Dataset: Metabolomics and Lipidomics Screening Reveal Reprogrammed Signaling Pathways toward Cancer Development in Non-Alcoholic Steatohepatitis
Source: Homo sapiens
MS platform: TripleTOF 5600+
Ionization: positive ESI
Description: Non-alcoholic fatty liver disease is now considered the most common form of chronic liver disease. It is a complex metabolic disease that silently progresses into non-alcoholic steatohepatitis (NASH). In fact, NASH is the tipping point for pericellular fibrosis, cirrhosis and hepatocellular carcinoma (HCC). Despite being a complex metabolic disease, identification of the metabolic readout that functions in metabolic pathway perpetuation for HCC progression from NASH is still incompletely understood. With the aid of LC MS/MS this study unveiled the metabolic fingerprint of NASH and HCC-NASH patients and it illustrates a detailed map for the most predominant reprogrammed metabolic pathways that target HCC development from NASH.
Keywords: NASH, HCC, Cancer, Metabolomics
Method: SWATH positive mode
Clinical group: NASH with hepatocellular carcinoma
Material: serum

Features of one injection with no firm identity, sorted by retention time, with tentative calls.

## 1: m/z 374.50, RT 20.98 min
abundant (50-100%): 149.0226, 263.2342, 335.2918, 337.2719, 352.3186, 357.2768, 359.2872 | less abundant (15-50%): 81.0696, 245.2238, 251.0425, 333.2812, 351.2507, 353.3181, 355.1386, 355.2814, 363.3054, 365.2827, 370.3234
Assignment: Likely siloxane background ion. A better scan would help confirm this.

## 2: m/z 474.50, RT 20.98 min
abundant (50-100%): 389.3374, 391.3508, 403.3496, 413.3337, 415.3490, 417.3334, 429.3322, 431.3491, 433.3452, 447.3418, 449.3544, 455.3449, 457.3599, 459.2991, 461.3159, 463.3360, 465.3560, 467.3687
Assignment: Likely siloxane background ion. A better scan would help confirm this.

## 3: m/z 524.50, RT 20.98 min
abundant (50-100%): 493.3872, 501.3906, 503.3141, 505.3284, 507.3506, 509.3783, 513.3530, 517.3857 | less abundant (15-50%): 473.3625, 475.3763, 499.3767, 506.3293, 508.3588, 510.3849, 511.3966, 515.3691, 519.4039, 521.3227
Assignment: Likely siloxane background ion. A better scan would help confirm this.

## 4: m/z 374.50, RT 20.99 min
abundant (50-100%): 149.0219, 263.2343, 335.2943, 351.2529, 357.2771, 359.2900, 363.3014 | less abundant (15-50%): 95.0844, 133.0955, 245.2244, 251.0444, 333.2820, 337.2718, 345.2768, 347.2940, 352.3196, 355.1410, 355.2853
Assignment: Likely siloxane background ion. A better scan would help confirm this.

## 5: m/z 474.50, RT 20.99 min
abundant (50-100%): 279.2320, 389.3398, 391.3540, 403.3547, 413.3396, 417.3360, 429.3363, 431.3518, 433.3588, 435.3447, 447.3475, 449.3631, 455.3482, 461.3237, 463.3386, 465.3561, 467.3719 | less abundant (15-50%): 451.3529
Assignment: Likely siloxane background ion. A better scan would help confirm this.

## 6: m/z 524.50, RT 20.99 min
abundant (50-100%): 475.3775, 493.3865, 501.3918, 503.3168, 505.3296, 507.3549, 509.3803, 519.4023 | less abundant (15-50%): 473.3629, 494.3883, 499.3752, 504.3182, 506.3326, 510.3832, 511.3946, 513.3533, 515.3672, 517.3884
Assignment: Likely siloxane background ion. A better scan would help confirm this.

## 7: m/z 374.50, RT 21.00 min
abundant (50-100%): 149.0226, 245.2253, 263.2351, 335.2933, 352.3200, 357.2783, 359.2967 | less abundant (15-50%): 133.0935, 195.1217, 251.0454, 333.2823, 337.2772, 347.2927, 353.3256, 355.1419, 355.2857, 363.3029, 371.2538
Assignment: Likely siloxane background ion. A better scan would help confirm this.

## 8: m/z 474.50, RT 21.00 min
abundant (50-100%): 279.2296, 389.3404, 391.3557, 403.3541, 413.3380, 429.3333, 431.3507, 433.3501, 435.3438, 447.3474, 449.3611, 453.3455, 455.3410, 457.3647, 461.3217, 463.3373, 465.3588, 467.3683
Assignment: Likely siloxane background ion. A better scan would help confirm this.

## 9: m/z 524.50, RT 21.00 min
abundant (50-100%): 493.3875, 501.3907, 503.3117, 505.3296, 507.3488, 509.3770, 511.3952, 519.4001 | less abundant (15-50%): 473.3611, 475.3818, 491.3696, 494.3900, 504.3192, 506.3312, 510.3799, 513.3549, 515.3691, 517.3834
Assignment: Likely siloxane background ion. A better scan would help confirm this.

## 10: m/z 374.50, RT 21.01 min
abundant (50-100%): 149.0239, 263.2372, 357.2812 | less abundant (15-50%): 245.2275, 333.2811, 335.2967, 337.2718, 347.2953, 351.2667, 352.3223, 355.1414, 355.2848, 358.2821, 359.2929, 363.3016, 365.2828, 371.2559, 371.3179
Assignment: Likely siloxane background ion. A better scan would help confirm this.

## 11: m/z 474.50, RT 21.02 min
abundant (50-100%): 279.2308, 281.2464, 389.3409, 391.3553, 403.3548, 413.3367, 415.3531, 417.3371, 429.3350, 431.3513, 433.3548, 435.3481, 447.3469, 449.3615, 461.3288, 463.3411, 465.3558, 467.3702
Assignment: Likely siloxane background ion. A better scan would help confirm this.

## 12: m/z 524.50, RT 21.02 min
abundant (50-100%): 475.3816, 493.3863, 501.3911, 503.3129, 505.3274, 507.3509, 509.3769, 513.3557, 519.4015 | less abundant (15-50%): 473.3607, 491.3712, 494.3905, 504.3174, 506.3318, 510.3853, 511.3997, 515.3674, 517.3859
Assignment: Likely siloxane background ion. A better scan would help confirm this.

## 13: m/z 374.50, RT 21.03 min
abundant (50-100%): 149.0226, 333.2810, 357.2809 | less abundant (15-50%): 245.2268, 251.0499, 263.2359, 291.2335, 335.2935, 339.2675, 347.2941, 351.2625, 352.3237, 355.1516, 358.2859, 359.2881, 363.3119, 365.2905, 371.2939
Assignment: Likely siloxane background ion. A better scan would help confirm this.

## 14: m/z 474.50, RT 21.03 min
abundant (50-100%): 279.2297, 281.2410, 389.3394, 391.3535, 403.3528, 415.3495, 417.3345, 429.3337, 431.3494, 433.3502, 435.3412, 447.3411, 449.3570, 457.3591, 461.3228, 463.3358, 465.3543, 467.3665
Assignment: Likely siloxane background ion. A better scan would help confirm this.

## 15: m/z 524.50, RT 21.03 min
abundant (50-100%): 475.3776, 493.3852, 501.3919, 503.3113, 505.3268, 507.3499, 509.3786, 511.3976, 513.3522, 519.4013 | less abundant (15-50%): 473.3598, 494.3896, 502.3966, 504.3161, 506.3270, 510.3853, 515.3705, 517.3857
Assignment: Likely siloxane background ion. A better scan would help confirm this.
